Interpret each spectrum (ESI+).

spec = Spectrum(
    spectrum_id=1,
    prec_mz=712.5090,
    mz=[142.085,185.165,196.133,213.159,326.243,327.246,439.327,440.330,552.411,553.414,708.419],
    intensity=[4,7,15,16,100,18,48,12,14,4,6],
    annotation=["","C10H21N2O+","C11H18NO2+","","","","","","","",""]
)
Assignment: [M+H]+ of C39H65N7O5; a weak lead is Rhabdopeptide J, CNC(C(=O)NC(C(=O)N(C)C(C(=O)N(C)C(C(=O)N(C)C(C(=O)NCCc1c[nH]c2ccccc12)C(C)C)C(C)C)C(C)C)C(C)C)C(C)C or something close to it. Class: Carboxylic acids and derivatives. It comes off at 7.8 min.
Structure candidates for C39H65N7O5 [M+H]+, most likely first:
Rhabdopeptide J, CNC(C(=O)NC(C(=O)N(C)C(C(=O)N(C)C(C(=O)N(C)C(C(=O)NCCc1c[nH]c2ccccc12)C(C)C)C(C)C)C(C)C)C(C)C)C(C)C, p=0.37
CC(C)C(N)C(=O)N(C)C(C(=O)N(C)C(C(=O)N(C)C(C(=O)N(C)C(C(=O)NCCc1c[nH]c2ccccc12)C(C)C)C(C)C)C(C)C)C(C)C (in silico), p=0.03
not listed, p=0.60

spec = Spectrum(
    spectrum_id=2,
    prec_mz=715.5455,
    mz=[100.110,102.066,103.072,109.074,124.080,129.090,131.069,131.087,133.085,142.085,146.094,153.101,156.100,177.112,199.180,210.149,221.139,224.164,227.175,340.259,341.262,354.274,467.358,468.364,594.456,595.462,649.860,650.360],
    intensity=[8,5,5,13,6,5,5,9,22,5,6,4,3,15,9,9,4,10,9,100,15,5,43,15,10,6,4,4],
    annotation=["C6H14N+","C3H8N3O+","","C6H9N2+","","","C6H11O3+","","","C7H12NO2+","C10H12N+","","","","C11H23N2O+","C12H20NO2+","","C13H22NO2+","","","","","","","","","",""]
)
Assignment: Ion formula probably C40H71N6O5+. It comes off at 9.0 min.

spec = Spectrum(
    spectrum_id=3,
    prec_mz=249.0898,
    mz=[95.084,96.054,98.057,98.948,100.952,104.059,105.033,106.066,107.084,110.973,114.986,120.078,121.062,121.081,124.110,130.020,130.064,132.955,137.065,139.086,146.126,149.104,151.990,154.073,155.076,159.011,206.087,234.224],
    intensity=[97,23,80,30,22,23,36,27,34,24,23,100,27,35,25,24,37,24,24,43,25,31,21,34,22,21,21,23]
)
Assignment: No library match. Formula candidates: C9H17N2O4S+, score 0.54. The first would be C9H16N2O4S as [M+H]+. Assuming C9H17N2O4S+: assigned ions: 149.104 C9H13N2+, 139.086 C7H11N2O+, 130.064 C9H8N+, 124.110 C8H14N+, 121.062 C8H9O+, 120.078 C8H10N+, 110.973 CH3O4S+, 107.084 C8H11+, 106.066 C4H12NS+, 105.033 C7H5O+, 98.057 C5H8NO+, 95.084 C7H11+. It comes off at 8.2 min.

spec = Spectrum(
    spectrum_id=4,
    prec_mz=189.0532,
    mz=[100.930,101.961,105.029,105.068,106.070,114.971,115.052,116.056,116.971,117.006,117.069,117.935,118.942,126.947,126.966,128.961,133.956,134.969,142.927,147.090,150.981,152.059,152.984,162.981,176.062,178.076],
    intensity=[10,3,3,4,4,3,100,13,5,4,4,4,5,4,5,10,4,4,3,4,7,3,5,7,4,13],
    annotation=["","","","","","","C9H7+ (C2H2O3 lost)","","","","C9H9+ (C2O3 lost)","","","","","","","","","","","","","","",""]
)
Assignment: Ion formula probably C11H9O3+. It comes off at 8.5 min.

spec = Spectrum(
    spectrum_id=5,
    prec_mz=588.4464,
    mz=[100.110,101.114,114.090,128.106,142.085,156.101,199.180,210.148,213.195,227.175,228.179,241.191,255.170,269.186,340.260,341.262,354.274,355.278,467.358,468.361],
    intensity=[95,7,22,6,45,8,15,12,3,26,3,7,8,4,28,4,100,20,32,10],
    annotation=["C6H14N+","","C6H12NO+","C7H14NO+","C7H12NO2+","C8H14NO2+","C11H23N2O+","C12H20NO2+","","","","","","","","","","","",""]
)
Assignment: [M+H]+ of C33H57N5O4; a weak lead is CNC(C(=O)N(C)C(CC(C)C)C(=O)N(C)C(C(=O)N(C)C(C(=O)NCCc1ccccc1)C(C)C)C(C)C)C(C)C or something close to it. It comes off at 7.9 min.

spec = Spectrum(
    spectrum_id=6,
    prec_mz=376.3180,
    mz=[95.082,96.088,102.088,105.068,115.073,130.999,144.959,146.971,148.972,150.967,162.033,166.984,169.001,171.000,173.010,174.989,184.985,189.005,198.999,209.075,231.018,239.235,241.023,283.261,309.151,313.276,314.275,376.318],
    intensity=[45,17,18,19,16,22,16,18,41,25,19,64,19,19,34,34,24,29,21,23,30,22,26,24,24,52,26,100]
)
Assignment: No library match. No confident formula. It comes off at 12.6 min.

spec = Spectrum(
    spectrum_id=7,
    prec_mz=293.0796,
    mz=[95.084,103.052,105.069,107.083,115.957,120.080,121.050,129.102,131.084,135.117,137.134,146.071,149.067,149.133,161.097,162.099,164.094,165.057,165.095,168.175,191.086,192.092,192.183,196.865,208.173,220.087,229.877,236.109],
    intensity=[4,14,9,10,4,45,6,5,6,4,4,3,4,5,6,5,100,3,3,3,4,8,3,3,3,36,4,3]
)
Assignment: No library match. Formula candidates: C10H17N2O6S+, score 0.12. It comes off at 10.3 min.

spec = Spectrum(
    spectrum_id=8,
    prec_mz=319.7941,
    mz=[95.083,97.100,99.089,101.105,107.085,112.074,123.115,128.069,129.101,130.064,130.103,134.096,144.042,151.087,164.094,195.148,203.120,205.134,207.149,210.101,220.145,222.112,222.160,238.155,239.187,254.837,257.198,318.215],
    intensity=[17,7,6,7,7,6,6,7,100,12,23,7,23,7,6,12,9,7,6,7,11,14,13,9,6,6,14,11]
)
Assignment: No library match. No confident formula. Small ions: 107.085 C8H11+, 101.105 C5H13N2+, 99.089 C5H11N2+, 97.100 C7H13+. It comes off at 7.4 min.

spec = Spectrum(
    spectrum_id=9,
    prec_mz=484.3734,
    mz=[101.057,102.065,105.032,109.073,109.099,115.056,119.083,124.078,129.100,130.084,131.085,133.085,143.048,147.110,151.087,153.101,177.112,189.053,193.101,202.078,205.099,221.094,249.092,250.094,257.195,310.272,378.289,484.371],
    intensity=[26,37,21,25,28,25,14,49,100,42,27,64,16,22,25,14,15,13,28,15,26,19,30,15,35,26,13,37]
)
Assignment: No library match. No confident formula. Small ions: 147.110 C6H15N2O2+. It comes off at 8.4 min.

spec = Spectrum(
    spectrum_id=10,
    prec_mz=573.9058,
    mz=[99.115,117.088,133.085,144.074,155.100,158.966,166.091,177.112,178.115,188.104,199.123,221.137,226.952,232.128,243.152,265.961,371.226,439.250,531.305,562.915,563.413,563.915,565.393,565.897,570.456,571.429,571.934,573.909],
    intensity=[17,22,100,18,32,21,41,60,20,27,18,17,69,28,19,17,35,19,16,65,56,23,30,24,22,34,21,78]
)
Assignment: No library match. No confident formula. Small ions: 144.074 C5H10N3O2+, 99.115 C7H15+. It comes off at 14.4 min.

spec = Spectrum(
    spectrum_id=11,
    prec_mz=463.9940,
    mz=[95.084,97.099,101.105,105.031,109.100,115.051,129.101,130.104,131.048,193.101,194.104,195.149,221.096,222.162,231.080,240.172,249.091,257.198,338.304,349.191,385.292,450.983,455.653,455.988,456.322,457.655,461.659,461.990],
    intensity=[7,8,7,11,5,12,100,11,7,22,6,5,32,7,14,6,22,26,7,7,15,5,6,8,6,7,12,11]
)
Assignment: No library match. No confident formula. Small ions: 101.105 C5H13N2+, 97.099 C7H13+. It comes off at 8.2 min.

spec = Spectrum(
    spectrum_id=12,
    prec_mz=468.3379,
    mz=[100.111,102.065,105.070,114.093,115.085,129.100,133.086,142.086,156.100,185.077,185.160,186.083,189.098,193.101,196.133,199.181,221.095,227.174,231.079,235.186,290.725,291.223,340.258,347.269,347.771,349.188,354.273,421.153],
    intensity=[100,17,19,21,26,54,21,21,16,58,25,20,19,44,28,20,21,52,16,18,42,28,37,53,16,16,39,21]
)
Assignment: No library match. No confident formula. Small ions: 115.085 C5H11N2O+, 100.111 C6H14N+. It comes off at 9.7 min.

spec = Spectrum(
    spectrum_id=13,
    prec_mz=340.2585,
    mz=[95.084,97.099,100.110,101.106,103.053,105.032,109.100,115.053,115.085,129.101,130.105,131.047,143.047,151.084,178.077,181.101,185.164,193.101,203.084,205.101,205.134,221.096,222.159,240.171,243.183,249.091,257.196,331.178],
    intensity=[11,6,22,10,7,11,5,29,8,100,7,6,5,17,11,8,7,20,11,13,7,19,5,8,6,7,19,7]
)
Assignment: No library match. Formula candidates: C18H34N3O3+, score 0.22. Small ions: 115.085 C5H11N2O+, 101.106 C5H13N2+, 100.110 C6H14N+, 97.099 C7H13+. It comes off at 7.7 min.

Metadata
Organism or sample type: Xenorhabdus
Mass spectrometer: impact
Preparation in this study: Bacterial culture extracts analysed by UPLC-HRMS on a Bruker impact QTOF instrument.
Study: Xenorhabdus Photorhabdus GoetheUni
